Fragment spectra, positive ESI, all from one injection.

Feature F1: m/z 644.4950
87.9382/0.15; 89.0597/1.00 "C4H9O2+"; 133.0862/0.87 "C6H13O3+"; 177.1127/0.26 "C8H17O4+"; 203.2074/0.15; 429.4572/0.17
-> C32H70NO11+; most likely C32H66O11 as [M+NH4]+. No structure assigned. Likely class: Organooxygen compounds. (p = 0.86).
Chance of each structure for C32H66O11 [M+NH4]+: CCCCCCCCCCCCOCCOCCOCCOCCOCCOCCOCCOCCOCCOCCO 0.37; CC(C)CC(C)CC(CC(C)C)OCCOCCOCCOCCOCCOCCOCCOCCOCCOCCO 0.06; CCCCCCCCCCC(C)OCCOCCOCCOCCOCCOCCOCCOCCOCCOCCO (in silico) 0.04; not listed 0.53

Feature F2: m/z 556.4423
56.0384/0.11; 71.0857/0.14 "C5H11+"; 89.0599/1.00 "C4H9O2+"; 112.1450/0.12; 115.1541/0.12; 121.0471/0.11; 133.0855/0.94 "C6H13O3+"; 177.1128/0.50 "C8H17O4+"; 371.2271/0.49 "C16H35O9+"; 530.0804/0.16
-> [M+NH4]+ of C28H58O9; probably Octaethylene glycol monododecyl ether, CCCCCCCCCCCCOCCOCCOCCOCCOCCOCCOCCOCCO or a near isomer. Likely class: Organooxygen compounds. (p = 0.74).
Chance of each structure for C28H58O9 [M+NH4]+: Octaethylene glycol monododecyl ether, CCCCCCCCCCCCOCCOCCOCCOCCOCCOCCOCCOCCO 0.74; not listed 0.26

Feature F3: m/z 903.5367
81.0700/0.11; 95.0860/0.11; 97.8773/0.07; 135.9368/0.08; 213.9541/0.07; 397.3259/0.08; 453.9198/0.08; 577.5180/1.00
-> By mass alone: 95.0860 C7H11+, 81.0700 C6H9+. No confident formula. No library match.

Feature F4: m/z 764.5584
184.0735/1.00 "C5H15NO4P+"; 623.5041/0.14
-> Tentative composition C44H79NO7P+. This ion alone may not settle the call. (p = 0.65).

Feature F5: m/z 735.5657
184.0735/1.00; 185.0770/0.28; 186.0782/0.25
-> Tentative formulas, best first: C39H80N2O8P+, score 0.45. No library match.

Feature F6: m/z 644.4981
63.0262/0.10; 67.0546/0.10 "C5H7+"; 89.0599/1.00 "C4H9O2+"; 107.0943/0.13; 133.0862/0.84 "C6H13O3+"; 177.1122/0.50 "C8H17O4+"; 282.3389/0.15; 355.6971/0.13; 361.1847/0.14; 440.3316/0.16; 459.2800/0.18 "C20H43O11+"
-> C32H70NO11+; most likely C32H66O11 as [M+NH4]+. No structure assigned. Likely class: Organooxygen compounds. (p = 0.86).
Chance of each structure for C32H66O11 [M+NH4]+: CCCCCCCCCCCCOCCOCCOCCOCCOCCOCCOCCOCCOCCOCCO 0.37; CC(C)CC(C)CC(CC(C)C)OCCOCCOCCOCCOCCOCCOCCOCCOCCOCCO 0.06; CCCCCCCCCCC(C)OCCOCCOCCOCCOCCOCCOCCOCCOCCOCCO (in silico) 0.04; not listed 0.53

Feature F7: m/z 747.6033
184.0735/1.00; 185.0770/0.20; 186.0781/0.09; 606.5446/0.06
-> Tentative formulas, best first: C41H84N2O7P+, score 0.58. Top candidate: [M+H]+ of C41H83N2O7P. If C41H84N2O7P+: assigned ions: 606.5446 C38H72NO4+, 184.0735 C5H15NO4P+. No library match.

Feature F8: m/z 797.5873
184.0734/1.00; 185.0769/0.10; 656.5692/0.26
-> The ion is C45H83NO8P+. What was isolated is the M+1 isotope of that ion. (p = 0.98).

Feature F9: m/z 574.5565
51.7239/0.06; 65.6501/0.05; 71.3051/0.05; 208.6658/0.07; 262.2531/1.00 "C18H32N+"; 408.8253/0.07
-> C38H72NO2+; most likely C38H73NO3 as [M+H-H2O]+. No structure assigned. Likely class: Fatty Acyls. This scan alone may not settle the call. (p = 0.91).

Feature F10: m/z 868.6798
184.0735/1.00 "C5H15NO4P+"; 207.9980/0.07
-> C50H95NO8P+; most likely C50H94NO8P as [M+H]+. No structure assigned. (p = 0.83).

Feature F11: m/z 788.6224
184.0734/1.00 "C5H15NO4P+"; 185.0773/0.10
-> C44H87NO8P+; most likely C44H86NO8P as [M+H]+. No structure assigned. Likely class: Glycerophospholipids. (p = 0.99).

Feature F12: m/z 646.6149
250.2526/0.10 "C17H32N+"; 262.2529/1.00 "C18H32N+"; 264.2676/0.08; 280.2638/0.13 "C18H34NO+"; 628.5992/0.12
-> Tentative composition C42H80NO3+. This ion alone may not settle the call. (p = 0.71).

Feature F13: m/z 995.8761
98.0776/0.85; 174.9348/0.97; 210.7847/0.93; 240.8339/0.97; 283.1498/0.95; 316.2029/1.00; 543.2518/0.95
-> Tentative composition C63H115N2O6+. This ion alone may not settle the call. Much of the strong signal is not assigned to this ion.

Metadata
Sample origin: Homo sapiens
Mass spectrometer: Thermo Q Exactive Orbitrap
Strain: LNCaP AI
Material: LNCaP AI cells
Method: positive polarity, reversed-phase C18
Extract: butanol-methanol (1:1)
Sample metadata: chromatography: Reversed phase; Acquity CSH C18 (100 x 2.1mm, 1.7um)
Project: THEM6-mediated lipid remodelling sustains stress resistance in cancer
